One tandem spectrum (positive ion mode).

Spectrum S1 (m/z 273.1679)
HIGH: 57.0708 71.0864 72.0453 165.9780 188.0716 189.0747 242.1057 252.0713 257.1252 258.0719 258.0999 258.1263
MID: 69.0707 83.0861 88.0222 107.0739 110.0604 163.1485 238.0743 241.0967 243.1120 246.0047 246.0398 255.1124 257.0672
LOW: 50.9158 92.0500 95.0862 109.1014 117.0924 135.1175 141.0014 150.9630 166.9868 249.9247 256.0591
Low-mass fragments fit 163.1485 C12H19+, 135.1175 C10H15+, 110.0604 C6H8NO+, 109.1014 C8H13+, 95.0862 C7H11+, 92.0500 C6H6N+, 83.0861 C6H11+, 72.0453 C3H6NO+, 71.0864 C5H11+, 69.0707 C5H9+. Retention time: 0.7 min.

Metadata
Source given for the study: environmental samples
Study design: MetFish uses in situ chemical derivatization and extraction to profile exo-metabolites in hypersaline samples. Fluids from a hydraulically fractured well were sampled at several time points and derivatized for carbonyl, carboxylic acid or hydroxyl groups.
Method: hydroxyl derivatization
Title: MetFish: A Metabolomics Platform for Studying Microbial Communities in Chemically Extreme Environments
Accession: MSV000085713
